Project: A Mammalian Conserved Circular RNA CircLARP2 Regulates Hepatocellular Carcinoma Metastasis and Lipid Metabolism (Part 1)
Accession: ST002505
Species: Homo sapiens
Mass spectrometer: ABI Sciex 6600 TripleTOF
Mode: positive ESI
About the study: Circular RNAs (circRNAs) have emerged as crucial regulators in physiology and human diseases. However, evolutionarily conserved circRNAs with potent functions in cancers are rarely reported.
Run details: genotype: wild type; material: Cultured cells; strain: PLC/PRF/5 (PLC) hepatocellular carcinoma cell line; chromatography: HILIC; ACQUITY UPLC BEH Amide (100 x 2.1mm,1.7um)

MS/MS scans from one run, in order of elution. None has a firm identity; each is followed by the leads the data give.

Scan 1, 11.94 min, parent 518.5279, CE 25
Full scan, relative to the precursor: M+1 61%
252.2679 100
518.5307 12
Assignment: Ion formula probably C35H68NO+. Confidence 0.64.
Annotated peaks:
  252.2679 C17H34N+
  518.5307 C35H68NO+ precursor
Chance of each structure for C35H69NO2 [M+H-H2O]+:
  CCCCCCCCCCCCC=CC(O)C(C)NC(=O)CCCCCCCCCCCCCCCCC (in silico) 0.12
  something else 0.88

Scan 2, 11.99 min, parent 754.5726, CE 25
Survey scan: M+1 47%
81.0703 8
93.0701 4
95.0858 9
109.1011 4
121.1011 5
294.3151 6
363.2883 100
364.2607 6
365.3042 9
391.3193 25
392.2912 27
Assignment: Ion formula C43H81NO7P+; adduct and structure open.

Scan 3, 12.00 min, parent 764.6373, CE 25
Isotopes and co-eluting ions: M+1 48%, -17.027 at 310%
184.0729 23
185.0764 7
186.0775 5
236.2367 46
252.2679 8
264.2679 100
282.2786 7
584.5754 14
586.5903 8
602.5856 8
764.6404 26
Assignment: Likely the lipid HexCer 40:2;O2 (C46H87NO8, [M+H-H2O]+). Confidence 0.76.
Annotated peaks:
  184.0729 C9H12O4+•
  236.2367 C16H30N+
  252.2679 C17H34N+
  264.2679 C18H34N+
  282.2786 C18H36NO+
  584.5754 C40H74NO+
  764.6404 C46H86NO7+ precursor

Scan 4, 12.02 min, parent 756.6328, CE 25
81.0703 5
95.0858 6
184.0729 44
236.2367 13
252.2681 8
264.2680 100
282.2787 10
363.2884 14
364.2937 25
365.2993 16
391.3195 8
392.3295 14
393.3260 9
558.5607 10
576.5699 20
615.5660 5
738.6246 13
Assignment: Low-mass fragments fit 95.0858 C7H11+, 81.0703 C6H9+. No formula scored well. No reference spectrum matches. The spectrum may be mixed.

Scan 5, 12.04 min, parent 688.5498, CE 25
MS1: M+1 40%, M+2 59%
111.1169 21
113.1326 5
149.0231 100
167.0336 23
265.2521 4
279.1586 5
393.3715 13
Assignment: Low-mass fragments fit 149.0231 C8H5O3+, 111.1169 C8H15+. Possible markers: 149.0231 (phthalate). No formula scored well. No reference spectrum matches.

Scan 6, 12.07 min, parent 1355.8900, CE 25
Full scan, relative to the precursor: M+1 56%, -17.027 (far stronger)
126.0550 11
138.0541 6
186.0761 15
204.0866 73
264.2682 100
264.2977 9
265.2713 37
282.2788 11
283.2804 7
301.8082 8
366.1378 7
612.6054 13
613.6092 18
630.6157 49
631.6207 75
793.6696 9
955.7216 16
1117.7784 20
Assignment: [M+NH4]+ of C68H124N2O23; a weak lead is GA1 d18:1/24:1, CCCCCCCCC=CCCCCCCCCCCCCCC(=O)NC(COC1OC(CO)C(OC2OC(CO)C(OC3OC(CO)C(O)C(OC4OC(CO)C(O)C(O)C4O)C3NC(C)=O)C(O)C2O)C(O)C1O)C(O)C=CCCCCCCCCCCCCC or something close to it. What was isolated is the M+1 isotope of that ion. Confidence 0.52.

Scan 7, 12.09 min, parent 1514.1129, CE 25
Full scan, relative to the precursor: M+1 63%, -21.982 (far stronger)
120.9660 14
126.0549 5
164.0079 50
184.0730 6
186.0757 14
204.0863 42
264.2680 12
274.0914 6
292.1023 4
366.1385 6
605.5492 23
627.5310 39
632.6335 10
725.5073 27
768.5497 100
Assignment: Ion formula probably C82H160N2NaO16P2+. This ion alone may not settle the call. Some main peaks are unassigned, so the spectrum may be mixed.

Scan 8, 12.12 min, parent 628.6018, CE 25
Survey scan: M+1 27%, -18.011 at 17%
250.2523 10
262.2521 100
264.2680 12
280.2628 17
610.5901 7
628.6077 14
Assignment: Ion formula C42H78NO2+; adduct and structure open.

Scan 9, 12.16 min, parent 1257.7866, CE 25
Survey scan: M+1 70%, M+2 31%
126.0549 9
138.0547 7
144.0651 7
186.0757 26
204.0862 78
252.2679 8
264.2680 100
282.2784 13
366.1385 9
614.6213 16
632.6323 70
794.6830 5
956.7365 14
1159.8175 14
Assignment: Low-mass fragments fit 138.0547 C7H8NO2+, 126.0549 C6H8NO2+. No formula scored well. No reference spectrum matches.

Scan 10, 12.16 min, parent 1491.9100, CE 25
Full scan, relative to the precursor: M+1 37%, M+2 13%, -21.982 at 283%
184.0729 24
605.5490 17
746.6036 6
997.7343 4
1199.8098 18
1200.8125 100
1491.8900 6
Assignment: [M+Na]+ of C73H133N3O26; a weak lead is CCCCCCCCCCCCCC=CC(O)C(COC1OC(CO)C(OC2OC(CO)C(OC3OC(COC4(C(=O)O)CC(O)C(NC(C)=O)C(C(O)C(O)CO)O4)C(O)C(O)C3NC(C)=O)C(O)C2O)C(O)C1O)NC(=O)CCCCCCCCCCCCCCCCCCCCCCC or something close to it. What was isolated is the M+1 isotope of that ion. Confidence 0.51.

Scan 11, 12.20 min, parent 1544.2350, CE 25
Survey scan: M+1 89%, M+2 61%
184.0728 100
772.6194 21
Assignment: Likely the lipid PC O-36:2 (C44H86NO7P, [2M+H]+). This ion alone may not settle the call. Confidence 0.78.
Annotated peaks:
  184.0728 C5H15NO4P+

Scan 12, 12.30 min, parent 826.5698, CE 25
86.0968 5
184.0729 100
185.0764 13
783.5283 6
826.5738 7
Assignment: Likely the lipid PC 36:1 (C44H86NO8P, [M+K]+). This ion alone may not settle the call. Confidence 0.88. The spectrum may be mixed.
Annotated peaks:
  86.0968 C5H12N+
  783.5283 C42H81KO8P+ (loss of C2H5N)
  826.5738 C44H86KNO8P+ precursor

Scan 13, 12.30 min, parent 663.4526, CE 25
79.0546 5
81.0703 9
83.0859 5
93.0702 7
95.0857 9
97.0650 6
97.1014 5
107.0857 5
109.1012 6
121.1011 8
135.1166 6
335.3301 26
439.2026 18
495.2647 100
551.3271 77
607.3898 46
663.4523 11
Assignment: [M+H]+ of C42H63O4P; probably Tris(2,4-di-tert-butylphenyl)phosphate, CC(C)(C)c1ccc(OP(=O)(Oc2ccc(C(C)(C)C)cc2C(C)(C)C)Oc2ccc(C(C)(C)C)cc2C(C)(C)C)c(C(C)(C)C)c1 or a near isomer. Confidence 0.72. The spectrum may be mixed.
Annotated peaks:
  79.0546 C6H7+
  81.0703 C6H9+
  83.0859 C6H11+
  93.0702 C7H9+
  95.0857 C7H11+
  97.0650 C6H9O+
  97.1014 C7H13+
  107.0857 C8H11+
  109.1012 C8H13+
  121.1011 C9H13+
  135.1166 C10H15+
  335.3301 C23H43O+
  439.2026 C26H32O4P+
  495.2647 C30H40O4P+
  551.3271 C34H48O4P+
  607.3898 C38H56O4P+ (loss of C4H8)
  663.4523 C42H64O4P+ precursor
Chance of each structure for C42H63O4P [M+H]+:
  Tris(2,4-di-tert-butylphenyl)phosphate, CC(C)(C)c1ccc(OP(=O)(Oc2ccc(C(C)(C)C)cc2C(C)(C)C)Oc2ccc(C(C)(C)C)cc2C(C)(C)C)c(C(C)(C)C)c1 0.48
  tris(3,5-ditert-butylphenyl) phosphate, CC(C)(C)c1cc(OP(=O)(Oc2cc(C(C)(C)C)cc(C(C)(C)C)c2)Oc2cc(C(C)(C)C)cc(C(C)(C)C)c2)cc(C(C)(C)C)c1 0.04
  something else 0.48

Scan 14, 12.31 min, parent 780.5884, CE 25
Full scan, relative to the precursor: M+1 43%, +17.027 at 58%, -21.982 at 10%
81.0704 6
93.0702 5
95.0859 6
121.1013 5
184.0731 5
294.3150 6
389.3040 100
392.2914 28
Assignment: Ion formula C45H83NO7P+; adduct and structure open.

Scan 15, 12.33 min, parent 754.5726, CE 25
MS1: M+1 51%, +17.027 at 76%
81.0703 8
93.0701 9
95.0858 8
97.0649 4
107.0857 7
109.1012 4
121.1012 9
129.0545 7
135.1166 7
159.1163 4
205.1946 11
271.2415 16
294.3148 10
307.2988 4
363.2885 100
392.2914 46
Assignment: Ion formula C43H81NO7P+; adduct and structure open.

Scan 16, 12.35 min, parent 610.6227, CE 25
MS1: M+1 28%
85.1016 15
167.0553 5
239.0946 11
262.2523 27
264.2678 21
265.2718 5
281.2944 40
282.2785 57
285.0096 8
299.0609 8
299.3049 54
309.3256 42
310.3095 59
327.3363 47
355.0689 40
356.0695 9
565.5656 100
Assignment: Mass differences fit C2H7N to 565.5656. Low-mass fragments fit 85.1016 C6H13+. No formula scored well. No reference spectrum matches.

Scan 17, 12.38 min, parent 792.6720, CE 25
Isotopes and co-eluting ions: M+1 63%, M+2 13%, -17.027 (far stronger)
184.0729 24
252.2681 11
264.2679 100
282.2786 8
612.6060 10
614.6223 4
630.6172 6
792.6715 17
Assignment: Tentatively the lipid HexCer 42:2;O2 (C48H91NO8, [M+H-H2O]+). Confidence 0.58.
Annotated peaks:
  184.0729 C9H12O4+•
  252.2681 C17H34N+
  264.2679 C18H34N+
  282.2786 C18H36NO+
  614.6223 C42H80NO+
  630.6172 C42H80NO2+
  792.6715 C48H90NO7+ precursor

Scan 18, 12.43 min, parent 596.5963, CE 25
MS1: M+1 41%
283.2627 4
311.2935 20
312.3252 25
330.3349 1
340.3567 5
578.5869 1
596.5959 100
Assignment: Ion formula C38H78NO3+; adduct and structure open.

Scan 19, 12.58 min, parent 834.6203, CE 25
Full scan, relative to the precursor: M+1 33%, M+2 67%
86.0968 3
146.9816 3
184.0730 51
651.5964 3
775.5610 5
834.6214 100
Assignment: Ion C45H89NO10P+, likely [M+H]+ of C45H88NO10P; structure open. Confidence 0.78.
Annotated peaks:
  86.0968 C5H12N+
  184.0730 C5H15NO4P+
  834.6214 C45H89NO10P+ precursor

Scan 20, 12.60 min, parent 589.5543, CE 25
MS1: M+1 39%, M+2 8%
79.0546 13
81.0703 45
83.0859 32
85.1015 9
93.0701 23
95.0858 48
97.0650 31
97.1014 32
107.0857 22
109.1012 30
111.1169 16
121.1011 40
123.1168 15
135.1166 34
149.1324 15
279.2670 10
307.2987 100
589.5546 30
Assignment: Ion C39H73O3+, likely [M+H]+ of C39H72O3; structure open. Confidence 0.88.
Annotated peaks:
  79.0546 C6H7+
  81.0703 C6H9+
  83.0859 C6H11+
  85.1015 C6H13+
  93.0701 C7H9+
  95.0858 C7H11+
  97.0650 C6H9O+
  97.1014 C7H13+
  107.0857 C8H11+
  109.1012 C8H13+
  111.1169 C8H15+
  121.1011 C9H13+
  123.1168 C9H15+
  135.1166 C10H15+
  149.1324 C11H17+
  589.5546 C39H73O3+ precursor

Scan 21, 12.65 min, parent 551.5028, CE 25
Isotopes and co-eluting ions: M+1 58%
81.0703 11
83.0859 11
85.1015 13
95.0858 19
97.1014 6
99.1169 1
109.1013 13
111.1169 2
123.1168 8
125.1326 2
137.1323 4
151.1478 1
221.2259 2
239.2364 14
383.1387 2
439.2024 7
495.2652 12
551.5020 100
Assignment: Ion formula C35H67O4+; adduct and structure open. Confidence 1.00.
Annotated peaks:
  81.0703 C6H9+
  83.0859 C6H11+
  85.1015 C6H13+
  95.0858 C7H11+
  97.1014 C7H13+
  99.1169 C7H15+
  109.1013 C8H13+
  111.1169 C8H15+
  123.1168 C9H15+
  125.1326 C9H17+
  137.1323 C10H17+
  151.1478 C11H19+
  221.2259 C16H29+
  239.2364 C16H31O+
  551.5020 C35H67O4+ precursor

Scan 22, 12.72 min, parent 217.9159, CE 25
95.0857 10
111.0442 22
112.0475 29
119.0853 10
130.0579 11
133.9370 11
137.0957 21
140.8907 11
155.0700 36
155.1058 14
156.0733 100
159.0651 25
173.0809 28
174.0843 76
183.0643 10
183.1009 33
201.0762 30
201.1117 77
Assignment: No formula scored well. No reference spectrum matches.

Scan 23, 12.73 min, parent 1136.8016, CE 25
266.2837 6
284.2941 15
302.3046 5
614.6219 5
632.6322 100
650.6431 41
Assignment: Ion formula C60H114NO18+; adduct and structure open.

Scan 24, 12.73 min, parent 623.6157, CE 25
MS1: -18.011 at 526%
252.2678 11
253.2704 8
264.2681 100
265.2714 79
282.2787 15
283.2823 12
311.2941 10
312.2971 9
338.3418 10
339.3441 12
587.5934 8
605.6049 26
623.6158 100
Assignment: Ion formula C40H80NO3+; adduct and structure open. What was isolated is the M+1 isotope of that ion.

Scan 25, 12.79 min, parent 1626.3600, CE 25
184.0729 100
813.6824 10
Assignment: [2M+H]+ of SM 42:2;O2, C47H93N2O6P. This ion alone may not settle the call. Confidence 0.93.
Annotated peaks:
  184.0729 C5H15NO4P+
